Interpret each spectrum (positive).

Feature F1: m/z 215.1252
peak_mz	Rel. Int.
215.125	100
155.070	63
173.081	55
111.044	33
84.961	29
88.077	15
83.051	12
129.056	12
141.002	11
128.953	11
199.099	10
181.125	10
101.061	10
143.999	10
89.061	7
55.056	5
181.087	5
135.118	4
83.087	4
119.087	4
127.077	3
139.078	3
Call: Small ions: 89.061 C4H9O2+. RT = 66 s

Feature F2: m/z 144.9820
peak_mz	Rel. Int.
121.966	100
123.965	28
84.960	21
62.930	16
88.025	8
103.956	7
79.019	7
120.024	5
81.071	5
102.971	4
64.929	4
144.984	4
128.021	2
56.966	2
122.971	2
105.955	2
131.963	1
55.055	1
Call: Likely inorganic or metal-containing ion. RT = 71 s

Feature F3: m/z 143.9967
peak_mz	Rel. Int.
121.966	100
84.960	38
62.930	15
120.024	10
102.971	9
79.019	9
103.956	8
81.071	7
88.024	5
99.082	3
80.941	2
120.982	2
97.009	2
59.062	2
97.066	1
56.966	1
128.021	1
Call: Likely inorganic or metal-containing ion. This scan alone may not settle the call. RT = 65 s

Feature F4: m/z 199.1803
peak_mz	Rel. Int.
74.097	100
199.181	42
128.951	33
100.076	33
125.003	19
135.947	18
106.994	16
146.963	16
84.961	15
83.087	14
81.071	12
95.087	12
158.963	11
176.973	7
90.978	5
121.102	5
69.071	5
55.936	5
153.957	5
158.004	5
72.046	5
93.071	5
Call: Ion C11H23N2O+, likely [M+H]+ of C11H22N2O; structure open. RT = 65 s.
Peaks:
- m/z 69.071 C5H9+
- m/z 72.046 C3H6NO+
- m/z 74.097 C4H12N+
- m/z 81.071 C6H9+
- m/z 83.087 C6H11+
- m/z 93.071 C7H9+
- m/z 95.087 C7H11+
- m/z 100.076 C5H10NO+ loss of C6H13N
- m/z 121.102 C9H13+ loss of C2H10N2O
- m/z 199.181 C11H23N2O+ (precursor)
Chance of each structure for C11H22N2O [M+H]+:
- 3-cyclohexyl-1,1-diethylurea, CCN(CC)C(=O)NC1CCCCC1 (36%)
- something else (64%)

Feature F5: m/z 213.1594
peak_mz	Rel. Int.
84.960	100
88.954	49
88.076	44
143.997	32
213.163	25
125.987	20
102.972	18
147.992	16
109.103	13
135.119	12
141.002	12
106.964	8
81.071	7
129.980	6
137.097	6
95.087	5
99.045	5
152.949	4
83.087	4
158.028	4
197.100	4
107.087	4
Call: Tentative composition C11H21N2O2+. The call may need more than this one scan. Some main peaks are unassigned, so the spectrum may be mixed. RT = 72 s

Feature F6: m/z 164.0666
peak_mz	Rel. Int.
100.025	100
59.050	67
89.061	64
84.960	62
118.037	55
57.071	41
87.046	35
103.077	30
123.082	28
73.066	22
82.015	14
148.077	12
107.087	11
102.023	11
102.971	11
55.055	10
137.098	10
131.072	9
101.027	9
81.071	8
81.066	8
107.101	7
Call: Not annotated. RT = 64 s

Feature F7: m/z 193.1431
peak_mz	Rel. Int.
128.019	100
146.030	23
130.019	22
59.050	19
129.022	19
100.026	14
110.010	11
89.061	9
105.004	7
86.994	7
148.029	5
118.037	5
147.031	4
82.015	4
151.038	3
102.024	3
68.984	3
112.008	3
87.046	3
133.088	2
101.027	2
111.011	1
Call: Small ions: 89.061 C4H9O2+, 59.050 C3H7O+. RT = 69 s

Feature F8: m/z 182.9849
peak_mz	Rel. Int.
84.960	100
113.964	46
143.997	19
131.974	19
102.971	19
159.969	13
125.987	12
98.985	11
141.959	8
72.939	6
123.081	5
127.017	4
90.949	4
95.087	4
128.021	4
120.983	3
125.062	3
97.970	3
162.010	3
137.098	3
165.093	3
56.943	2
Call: Likely inorganic or metal-containing ion. This scan alone may not settle the call. RT = 64 s

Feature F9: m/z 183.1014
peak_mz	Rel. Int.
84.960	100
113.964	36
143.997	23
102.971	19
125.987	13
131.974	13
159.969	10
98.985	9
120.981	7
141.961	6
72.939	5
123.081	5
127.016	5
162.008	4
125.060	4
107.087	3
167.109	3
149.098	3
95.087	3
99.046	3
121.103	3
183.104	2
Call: Tentative composition C10H15O3+. The call may need more than this one scan. Some main peaks are unassigned, so the spectrum may be mixed. RT = 67 s

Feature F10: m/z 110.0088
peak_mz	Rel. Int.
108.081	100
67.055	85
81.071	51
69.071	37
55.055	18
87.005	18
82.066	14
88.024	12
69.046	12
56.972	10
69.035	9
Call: Unknown. RT = 69 s

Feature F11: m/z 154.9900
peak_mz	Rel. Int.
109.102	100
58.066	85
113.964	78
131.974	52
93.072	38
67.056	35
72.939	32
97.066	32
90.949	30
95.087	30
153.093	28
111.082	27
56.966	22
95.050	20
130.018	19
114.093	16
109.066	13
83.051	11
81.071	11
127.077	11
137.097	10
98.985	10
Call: Unassigned. RT = 64 s

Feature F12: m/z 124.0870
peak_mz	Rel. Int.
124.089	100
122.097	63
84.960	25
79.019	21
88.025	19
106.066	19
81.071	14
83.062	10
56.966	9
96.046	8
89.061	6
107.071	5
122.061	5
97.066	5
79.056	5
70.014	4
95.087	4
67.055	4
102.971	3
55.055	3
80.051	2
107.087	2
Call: Small ions: 83.062 C4H7N2+, 81.071 C6H9+, 79.056 C6H7+, 67.055 C5H7+. RT = 70 s

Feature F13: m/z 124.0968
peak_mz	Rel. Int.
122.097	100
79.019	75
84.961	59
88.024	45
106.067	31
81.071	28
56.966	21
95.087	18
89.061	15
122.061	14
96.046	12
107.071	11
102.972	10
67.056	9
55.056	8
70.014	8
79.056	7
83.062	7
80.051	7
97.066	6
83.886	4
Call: Neutral losses: H2O + NH3 to 89.061. RT = 63 s

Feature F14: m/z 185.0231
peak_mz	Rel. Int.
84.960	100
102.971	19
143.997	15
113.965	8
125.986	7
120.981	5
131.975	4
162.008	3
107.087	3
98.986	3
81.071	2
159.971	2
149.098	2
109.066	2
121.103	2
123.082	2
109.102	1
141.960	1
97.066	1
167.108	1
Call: Reads as calcium adduct ion (CaC6H8N3Na+). RT = 64 s

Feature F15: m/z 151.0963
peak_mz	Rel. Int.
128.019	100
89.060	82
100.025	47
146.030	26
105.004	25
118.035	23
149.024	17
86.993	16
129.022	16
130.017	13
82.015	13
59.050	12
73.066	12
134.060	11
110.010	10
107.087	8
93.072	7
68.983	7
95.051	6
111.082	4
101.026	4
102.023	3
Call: Composition C6H15O4+; not identified further. Some main peaks are unassigned, so the spectrum may be mixed. RT = 64 s

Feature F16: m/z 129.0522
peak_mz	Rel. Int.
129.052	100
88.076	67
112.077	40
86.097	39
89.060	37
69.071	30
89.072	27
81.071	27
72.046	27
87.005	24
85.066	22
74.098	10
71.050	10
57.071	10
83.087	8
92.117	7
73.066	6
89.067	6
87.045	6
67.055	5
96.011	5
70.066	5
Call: Neutral losses: C3H6 to 87.005. Small ions: 89.060 C4H9O2+, 57.071 C4H9+. RT = 65 s

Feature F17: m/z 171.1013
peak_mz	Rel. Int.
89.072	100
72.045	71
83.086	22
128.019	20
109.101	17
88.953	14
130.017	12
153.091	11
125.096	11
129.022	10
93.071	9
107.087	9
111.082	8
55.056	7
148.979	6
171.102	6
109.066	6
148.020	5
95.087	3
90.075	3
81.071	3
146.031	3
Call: Composition C9H15O3+; not identified further. This ion alone may not settle the call. RT = 68 s

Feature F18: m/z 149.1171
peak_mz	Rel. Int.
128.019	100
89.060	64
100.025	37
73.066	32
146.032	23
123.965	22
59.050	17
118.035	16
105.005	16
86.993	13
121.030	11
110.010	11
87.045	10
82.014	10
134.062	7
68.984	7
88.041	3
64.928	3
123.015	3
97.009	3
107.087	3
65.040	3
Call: Ion C7H17O3+, likely [M+H]+ of C7H16O3; structure open. Some main peaks are unassigned, so the spectrum may be mixed. RT = 65 s

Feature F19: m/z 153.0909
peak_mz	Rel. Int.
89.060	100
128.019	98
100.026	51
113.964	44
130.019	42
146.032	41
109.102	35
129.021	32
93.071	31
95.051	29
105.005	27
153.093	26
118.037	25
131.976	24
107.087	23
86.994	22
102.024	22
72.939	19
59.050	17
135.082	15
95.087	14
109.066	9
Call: Ion C9H13O2+, likely [M+H]+ of C9H12O2; structure open. Some main peaks are unassigned, so the spectrum may be mixed. RT = 72 s

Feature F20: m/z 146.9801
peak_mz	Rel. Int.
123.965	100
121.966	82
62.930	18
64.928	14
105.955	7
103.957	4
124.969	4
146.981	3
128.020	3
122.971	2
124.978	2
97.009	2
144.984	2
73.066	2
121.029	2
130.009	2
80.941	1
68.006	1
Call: Likely inorganic or metal-containing ion. RT = 71 s

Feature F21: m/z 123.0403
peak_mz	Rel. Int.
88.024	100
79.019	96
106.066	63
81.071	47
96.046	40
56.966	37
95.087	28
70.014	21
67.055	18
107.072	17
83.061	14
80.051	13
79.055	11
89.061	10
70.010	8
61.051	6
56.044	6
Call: No annotation. RT = 63 s

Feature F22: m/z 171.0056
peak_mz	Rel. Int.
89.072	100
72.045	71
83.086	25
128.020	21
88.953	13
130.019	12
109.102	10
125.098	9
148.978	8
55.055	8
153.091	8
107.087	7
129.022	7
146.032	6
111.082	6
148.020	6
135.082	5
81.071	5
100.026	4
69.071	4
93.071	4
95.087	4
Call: Unknown. RT = 69 s

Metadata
Source given for the study: Law enforcement seizures, Powder
Sample: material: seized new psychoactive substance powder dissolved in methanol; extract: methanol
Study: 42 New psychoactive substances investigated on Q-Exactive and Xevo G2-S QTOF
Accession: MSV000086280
